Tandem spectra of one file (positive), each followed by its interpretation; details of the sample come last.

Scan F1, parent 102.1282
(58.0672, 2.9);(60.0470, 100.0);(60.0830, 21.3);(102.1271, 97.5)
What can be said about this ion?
Ion formula probably C6H16N+. Some main peaks are unassigned, so the spectrum may be mixed. Observed at 206 s.

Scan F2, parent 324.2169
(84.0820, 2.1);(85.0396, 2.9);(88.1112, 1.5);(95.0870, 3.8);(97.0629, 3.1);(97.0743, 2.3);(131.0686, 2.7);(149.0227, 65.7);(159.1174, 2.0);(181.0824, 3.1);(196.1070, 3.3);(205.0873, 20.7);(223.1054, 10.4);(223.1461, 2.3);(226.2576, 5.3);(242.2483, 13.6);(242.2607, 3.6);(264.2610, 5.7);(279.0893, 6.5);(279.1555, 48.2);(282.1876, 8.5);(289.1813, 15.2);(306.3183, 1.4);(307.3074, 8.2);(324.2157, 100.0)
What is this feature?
Ion formula probably C18H30NO4+. A better scan would help confirm this. Observed at 208 s.

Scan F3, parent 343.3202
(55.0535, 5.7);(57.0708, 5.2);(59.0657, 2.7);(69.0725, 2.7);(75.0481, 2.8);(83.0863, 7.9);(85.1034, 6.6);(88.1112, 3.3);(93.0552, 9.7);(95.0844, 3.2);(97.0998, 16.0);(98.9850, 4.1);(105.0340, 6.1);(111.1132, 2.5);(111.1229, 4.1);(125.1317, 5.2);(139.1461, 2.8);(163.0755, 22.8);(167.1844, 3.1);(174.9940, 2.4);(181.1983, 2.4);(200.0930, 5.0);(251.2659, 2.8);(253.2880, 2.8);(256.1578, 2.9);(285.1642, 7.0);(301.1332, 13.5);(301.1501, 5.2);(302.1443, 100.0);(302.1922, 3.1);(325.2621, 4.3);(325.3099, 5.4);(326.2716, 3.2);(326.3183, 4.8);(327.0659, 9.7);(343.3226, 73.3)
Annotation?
Ion formula C21H43O3+; adduct and structure open. Observed at 208 s.

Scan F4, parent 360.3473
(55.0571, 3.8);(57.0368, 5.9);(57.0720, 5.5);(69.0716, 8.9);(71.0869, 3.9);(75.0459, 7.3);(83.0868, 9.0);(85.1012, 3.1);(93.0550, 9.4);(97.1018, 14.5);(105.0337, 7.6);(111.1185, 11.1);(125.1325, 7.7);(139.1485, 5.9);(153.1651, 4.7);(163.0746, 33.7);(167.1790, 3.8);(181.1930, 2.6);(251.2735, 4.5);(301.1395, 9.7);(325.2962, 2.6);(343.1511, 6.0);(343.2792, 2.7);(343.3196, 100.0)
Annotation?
Formula candidates: C21H46NO3+ 0.81. Assuming C21H46NO3+: assigned ions: 343.3196 C21H43O3+, 251.2735 C18H35+, 153.1651 C11H21+, 139.1485 C10H19+, 125.1325 C9H17+, 97.1018 C7H13+, 93.0550 C3H9O3+, 83.0868 C6H11+. Mass differences fit NH3 to 343.3196. Observed at 209 s.

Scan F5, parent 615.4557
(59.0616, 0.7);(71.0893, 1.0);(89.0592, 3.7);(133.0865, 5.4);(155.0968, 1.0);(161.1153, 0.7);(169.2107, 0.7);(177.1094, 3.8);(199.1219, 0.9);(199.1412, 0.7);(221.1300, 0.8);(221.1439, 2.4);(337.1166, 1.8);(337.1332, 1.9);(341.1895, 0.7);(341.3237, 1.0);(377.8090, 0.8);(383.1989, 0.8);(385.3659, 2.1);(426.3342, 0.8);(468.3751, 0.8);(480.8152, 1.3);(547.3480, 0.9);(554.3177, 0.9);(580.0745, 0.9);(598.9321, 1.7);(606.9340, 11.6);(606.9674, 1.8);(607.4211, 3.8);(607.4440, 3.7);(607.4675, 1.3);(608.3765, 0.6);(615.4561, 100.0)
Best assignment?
Fragments with one fitting formula: 89.0592 C4H9O2+, 59.0616 C2H7N2+. Observed at 210 s.

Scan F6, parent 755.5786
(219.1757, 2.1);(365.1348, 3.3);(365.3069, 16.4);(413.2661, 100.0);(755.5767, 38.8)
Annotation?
Formula candidates: C40H84O10P+ 0.16. Observed at 210 s.

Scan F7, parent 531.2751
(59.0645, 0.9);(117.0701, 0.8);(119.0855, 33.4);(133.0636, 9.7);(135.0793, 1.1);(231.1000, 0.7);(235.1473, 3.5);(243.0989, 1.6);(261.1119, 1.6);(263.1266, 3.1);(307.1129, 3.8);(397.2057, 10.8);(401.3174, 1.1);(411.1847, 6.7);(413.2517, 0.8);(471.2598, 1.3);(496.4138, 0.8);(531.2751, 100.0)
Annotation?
Formula candidates: C28H44NaO6S+ 0.13. Fragments with one fitting formula: 119.0855 C9H11+. Observed at 212 s.

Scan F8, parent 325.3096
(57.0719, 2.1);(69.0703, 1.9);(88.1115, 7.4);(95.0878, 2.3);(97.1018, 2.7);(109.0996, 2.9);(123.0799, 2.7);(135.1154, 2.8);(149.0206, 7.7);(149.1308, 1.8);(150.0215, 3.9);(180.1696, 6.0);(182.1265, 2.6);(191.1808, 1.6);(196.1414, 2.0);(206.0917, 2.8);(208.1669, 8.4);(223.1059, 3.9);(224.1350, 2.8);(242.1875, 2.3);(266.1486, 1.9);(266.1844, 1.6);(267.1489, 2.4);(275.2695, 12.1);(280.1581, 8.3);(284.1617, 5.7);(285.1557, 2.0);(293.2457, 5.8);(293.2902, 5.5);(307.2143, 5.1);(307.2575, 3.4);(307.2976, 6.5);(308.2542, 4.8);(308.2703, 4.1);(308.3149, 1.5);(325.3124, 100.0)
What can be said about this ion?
Mass differences fit H2O to 307.2976. Fragments with one fitting formula: 97.1018 C7H13+, 88.1115 C5H14N+, 69.0703 C5H9+. Observed at 216 s.

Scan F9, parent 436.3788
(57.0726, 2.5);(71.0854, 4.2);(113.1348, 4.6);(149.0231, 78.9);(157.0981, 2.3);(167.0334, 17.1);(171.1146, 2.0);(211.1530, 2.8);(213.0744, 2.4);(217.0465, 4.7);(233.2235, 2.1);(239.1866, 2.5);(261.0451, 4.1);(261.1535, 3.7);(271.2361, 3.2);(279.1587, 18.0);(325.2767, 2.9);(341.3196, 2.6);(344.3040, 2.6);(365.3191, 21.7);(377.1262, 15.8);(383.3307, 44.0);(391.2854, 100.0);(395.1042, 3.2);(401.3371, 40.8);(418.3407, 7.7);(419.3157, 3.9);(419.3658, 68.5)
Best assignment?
Ion C27H50NO3+, likely [M+NH4]+ of C27H46O3; structure open. Observed at 217 s.

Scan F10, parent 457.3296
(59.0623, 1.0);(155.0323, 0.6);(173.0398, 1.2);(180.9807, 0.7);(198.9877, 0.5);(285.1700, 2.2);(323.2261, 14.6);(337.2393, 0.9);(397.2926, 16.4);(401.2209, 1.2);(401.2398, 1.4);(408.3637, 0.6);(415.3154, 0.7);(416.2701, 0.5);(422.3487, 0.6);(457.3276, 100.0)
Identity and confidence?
Ion formula C27H46NaO4+; adduct and structure open. Another ion of the same compound would help confirm this. Observed at 218 s.

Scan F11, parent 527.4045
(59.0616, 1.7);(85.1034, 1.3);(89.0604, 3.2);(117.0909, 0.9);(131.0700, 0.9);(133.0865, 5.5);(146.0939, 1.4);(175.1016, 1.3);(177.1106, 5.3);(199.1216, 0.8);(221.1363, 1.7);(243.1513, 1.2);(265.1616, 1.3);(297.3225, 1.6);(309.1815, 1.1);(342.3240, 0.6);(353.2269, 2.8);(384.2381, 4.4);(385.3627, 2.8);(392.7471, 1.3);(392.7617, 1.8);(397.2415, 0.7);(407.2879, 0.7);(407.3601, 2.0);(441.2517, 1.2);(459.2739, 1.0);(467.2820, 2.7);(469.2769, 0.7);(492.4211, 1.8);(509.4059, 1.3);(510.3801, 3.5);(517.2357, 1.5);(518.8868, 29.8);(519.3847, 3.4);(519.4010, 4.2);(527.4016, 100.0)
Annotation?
Mass differences fit NH3 to 510.3801. Fragments with one fitting formula: 89.0604 C4H9O2+, 59.0616 C2H7N2+. Observed at 220 s.

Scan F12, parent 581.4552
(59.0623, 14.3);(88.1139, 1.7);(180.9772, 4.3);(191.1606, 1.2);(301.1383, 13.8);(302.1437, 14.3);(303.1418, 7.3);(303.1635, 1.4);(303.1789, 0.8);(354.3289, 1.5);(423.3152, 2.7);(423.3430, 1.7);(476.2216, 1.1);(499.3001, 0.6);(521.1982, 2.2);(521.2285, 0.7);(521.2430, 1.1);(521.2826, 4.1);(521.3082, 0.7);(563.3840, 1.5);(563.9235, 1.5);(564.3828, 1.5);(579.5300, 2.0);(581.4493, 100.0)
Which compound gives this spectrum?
Ion formula probably C36H62NaO4+. Another ion of the same compound would help confirm this. Observed at 220 s.

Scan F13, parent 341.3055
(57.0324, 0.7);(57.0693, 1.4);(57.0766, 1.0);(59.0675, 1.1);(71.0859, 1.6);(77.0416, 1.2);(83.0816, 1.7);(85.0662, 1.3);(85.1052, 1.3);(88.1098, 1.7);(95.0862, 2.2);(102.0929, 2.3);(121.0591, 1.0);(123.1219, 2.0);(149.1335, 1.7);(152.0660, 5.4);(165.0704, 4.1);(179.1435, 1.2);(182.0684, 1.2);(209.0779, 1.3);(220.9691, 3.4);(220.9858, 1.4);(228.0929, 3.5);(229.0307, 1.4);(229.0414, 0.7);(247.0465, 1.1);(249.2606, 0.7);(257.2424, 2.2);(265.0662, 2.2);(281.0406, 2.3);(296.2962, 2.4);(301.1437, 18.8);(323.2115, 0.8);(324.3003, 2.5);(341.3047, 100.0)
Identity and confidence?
Ion formula probably C21H41O3+. Observed at 221 s.

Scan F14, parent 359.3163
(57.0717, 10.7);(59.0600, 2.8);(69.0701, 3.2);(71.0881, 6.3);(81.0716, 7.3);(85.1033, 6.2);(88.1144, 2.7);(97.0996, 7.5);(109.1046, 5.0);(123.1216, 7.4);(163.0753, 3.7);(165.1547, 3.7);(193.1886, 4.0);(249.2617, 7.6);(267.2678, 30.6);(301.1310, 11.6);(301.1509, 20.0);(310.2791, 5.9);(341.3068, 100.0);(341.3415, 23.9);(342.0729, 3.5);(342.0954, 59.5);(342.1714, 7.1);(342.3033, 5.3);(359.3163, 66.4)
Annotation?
A weak lead: MG 18:0, C21H42O4, [M+H]+. A better scan would help confirm this. Estimated probability 0.67. Observed at 221 s.
Annotated peaks: 359.3163 = C21H43O4+ (precursor); 341.3068 = C21H41O3+ (loss of H2O); 267.2678 = C18H35O+ (loss of C3H8O3)

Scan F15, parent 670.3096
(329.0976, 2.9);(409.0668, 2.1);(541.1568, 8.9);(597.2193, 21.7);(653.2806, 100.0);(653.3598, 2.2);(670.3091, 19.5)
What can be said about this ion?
Formula candidates: C32H48NO14+ 0.31. Mass differences fit NH3 to 653.2806. Observed at 221 s.

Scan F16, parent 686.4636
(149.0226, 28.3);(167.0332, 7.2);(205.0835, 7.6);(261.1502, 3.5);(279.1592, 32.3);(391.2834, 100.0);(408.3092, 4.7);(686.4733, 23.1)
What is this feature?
Ion formula probably C40H64NO8+. Another ion of the same compound would help confirm this. Estimated probability 0.68. Observed at 222 s.
Annotated peaks: 408.3092 = C24H42NO4+; 391.2834 = C24H39O4+; 279.1592 = C16H23O4+; 167.0332 = C8H7O4+; 149.0226 = C8H5O3+

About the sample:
Run type: pooled QC
Method: QTOF positive mode
Study: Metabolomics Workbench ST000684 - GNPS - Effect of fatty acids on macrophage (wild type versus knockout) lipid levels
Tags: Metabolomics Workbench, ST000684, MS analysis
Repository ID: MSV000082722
